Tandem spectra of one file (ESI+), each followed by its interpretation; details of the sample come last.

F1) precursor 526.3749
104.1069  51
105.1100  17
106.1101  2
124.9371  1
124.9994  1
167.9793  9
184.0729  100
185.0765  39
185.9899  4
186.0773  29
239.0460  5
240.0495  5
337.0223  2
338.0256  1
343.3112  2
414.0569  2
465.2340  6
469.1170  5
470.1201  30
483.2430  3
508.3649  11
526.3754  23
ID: Losses from the precursor: H2O to 508.3649. The ion is C26H55NO7P+. Likely class: Glycerophospholipids. What was isolated is the M+2 isotope of that ion. RT = 1371 s

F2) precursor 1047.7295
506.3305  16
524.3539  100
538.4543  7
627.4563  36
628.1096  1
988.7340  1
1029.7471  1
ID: The ion is C52H109N2O14P2+. This scan alone may not settle the call. Much of the strong signal is not assigned to this ion. RT = 1383 s

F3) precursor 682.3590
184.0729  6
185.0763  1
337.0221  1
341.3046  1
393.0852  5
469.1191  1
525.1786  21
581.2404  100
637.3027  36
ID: Losses from the precursor: C2H7N to 637.3027. Ranked ion formulas (unconfirmed): C31H56NO15+ (96% of fragment height); C35H56NO10S+ (93% of fragment height). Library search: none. RT = 1395 s

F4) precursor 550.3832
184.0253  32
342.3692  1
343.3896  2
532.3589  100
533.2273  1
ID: The ion is C28H57NO7P+. This scan alone may not settle the call. Much of the strong signal is not assigned to this ion. RT = 1402 s

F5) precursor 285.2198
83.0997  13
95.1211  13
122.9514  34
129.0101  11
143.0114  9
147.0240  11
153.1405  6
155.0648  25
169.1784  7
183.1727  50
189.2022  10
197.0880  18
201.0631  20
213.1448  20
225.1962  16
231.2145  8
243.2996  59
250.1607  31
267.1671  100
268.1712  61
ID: The ion is C20H29O+. This scan alone may not settle the call. Much of the strong signal is not assigned to this ion. RT = 1404 s

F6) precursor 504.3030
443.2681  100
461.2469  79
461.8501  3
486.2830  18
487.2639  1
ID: The ion is C23H48NNaO7P+. This scan alone may not settle the call. Much of the strong signal is not assigned to this ion. RT = 1417 s

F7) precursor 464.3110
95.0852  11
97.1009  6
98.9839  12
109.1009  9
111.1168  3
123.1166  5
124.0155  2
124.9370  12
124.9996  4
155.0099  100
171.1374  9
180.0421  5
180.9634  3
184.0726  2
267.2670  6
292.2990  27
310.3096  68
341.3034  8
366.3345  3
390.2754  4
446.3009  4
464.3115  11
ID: C23H47NO6P+; most likely C23H46NO6P as [M+H]+. No structure assigned. Likely class: Glycerophospholipids. RT = 1423 s

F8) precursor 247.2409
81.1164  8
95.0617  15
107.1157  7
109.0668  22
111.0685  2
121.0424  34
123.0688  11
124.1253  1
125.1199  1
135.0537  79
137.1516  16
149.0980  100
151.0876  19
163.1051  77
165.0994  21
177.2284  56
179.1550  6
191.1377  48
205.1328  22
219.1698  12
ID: The ion is C18H31+. This scan alone may not settle the call. Much of the strong signal is not assigned to this ion. RT = 1436 s

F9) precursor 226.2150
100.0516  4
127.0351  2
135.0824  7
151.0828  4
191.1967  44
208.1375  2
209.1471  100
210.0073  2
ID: The ion is C14H28NO+. This scan alone may not settle the call. Much of the strong signal is not assigned to this ion. RT = 1446 s

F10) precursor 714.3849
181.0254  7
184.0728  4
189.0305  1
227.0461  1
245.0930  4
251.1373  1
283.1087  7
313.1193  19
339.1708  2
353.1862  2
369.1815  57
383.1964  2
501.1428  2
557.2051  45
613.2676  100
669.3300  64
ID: Losses from the precursor: C2H7N to 669.3300. Ranked ion formulas (unconfirmed): C30H61NNaO16+ (98% of fragment height). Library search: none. RT = 1484 s

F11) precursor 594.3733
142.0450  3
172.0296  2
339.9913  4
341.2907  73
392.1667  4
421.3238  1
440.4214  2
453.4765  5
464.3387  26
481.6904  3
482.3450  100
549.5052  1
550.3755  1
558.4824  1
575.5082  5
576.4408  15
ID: Ranked ion formulas (unconfirmed): C29H57NO9P+ (59% of fragment height). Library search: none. RT = 1496 s

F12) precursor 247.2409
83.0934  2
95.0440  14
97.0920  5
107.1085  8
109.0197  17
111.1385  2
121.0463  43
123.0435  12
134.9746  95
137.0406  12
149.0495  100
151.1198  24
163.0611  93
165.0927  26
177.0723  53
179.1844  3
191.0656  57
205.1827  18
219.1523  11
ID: The ion is C18H31+. This scan alone may not settle the call. Much of the strong signal is not assigned to this ion. RT = 1499 s

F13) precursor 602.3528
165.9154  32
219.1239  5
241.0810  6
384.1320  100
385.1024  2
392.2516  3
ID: [M+Na]+ of C34H49N3O5, probably Cn1c(=O)n(Cc2cc(C(C)(C)C)c(O)c(C(C)(C)C)c2)c(=O)n(Cc2cc(C(C)(C)C)c(O)c(C(C)(C)C)c2)c1=O. This scan alone may not settle the call. RT = 1504 s.
Chance of each structure for C34H49N3O5 [M+Na]+: 0.73 Cn1c(=O)n(Cc2cc(C(C)(C)C)c(O)c(C(C)(C)C)c2)c(=O)n(Cc2cc(C(C)(C)C)c(O)c(C(C)(C)C)c2)c1=O; 0.27 none of these

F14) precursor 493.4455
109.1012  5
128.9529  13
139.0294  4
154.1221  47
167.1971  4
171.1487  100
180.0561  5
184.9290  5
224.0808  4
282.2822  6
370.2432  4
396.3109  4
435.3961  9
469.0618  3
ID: Small ions: 154.1221 C9H16NO+, 109.1012 C8H13+. Ranked ion formulas (unconfirmed): C29H57N4O2+ (57% of fragment height). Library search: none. RT = 1532 s

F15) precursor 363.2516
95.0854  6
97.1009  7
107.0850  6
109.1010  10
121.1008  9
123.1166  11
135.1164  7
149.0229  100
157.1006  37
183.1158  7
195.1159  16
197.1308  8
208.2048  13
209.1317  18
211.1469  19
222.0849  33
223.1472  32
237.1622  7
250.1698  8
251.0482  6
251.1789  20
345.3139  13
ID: C22H35O4+; most likely C22H34O4 as [M+H]+. No structure assigned. Likely class: Benzene and substituted derivatives. This scan alone may not settle the call. RT = 1556 s

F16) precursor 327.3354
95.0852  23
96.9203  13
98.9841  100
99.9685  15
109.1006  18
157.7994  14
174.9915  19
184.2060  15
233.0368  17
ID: Small ions: 109.1006 C8H13+, 95.0852 C7H11+. No formula scored well. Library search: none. RT = 1561 s

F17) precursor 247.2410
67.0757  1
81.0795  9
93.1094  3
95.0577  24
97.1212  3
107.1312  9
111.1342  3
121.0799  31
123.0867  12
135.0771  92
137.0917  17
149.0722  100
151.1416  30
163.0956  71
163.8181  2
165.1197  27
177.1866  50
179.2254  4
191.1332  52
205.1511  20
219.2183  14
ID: The ion is C18H31+. This scan alone may not settle the call. Much of the strong signal is not assigned to this ion. RT = 1564 s

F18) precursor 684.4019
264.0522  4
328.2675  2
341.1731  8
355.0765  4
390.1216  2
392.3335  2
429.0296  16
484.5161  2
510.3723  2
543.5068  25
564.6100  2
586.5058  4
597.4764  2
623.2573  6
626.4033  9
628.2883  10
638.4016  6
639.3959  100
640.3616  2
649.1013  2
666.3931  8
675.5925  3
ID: Ranked ion formulas (unconfirmed): C34H58N3O11+ (50% of fragment height). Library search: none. RT = 1580 s

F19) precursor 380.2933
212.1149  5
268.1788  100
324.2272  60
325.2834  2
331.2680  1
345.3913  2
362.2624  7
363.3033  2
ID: The ion is C26H38NO+. This scan alone may not settle the call. Much of the strong signal is not assigned to this ion. RT = 1586 s

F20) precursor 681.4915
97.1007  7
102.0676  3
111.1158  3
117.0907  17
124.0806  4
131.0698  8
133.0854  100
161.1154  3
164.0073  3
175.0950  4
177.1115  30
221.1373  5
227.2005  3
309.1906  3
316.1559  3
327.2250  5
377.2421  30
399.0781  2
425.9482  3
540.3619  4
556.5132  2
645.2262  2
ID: Small ions: 117.0907 C6H13O2+, 97.1007 C7H13+. No formula scored well. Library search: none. RT = 1594 s

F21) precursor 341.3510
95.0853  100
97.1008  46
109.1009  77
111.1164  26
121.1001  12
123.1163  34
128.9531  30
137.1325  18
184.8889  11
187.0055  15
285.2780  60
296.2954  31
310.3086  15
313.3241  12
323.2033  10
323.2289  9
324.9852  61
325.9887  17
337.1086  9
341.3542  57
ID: Losses from the precursor: CH5N to 310.3086. Ion formula probably C21H45N2O+. RT = 1595 s.
Chance of each structure for C21H44N2O [M+H]+: 0.15 N-[3-(dimethylamino)propyl]hexadecanamide, CCCCCCCCCCCCCCCC(=O)NCCCN(C)C; 0.85 none of these

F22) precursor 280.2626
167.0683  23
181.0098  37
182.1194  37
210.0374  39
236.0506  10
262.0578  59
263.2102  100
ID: The ion is C18H34NO+. This scan alone may not settle the call. Much of the strong signal is not assigned to this ion. RT = 1600 s

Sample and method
Species: Mus musculus
Mass spectrometer: LTQ Orbitrap Velos
Treatment: wild-type West Nile virus
Method: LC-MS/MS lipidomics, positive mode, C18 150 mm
Extract: MPLEx chloroform/methanol, lipid phase
Time: 4 days
Material: brain cortex
Strain: C57BL/6J
Dataset: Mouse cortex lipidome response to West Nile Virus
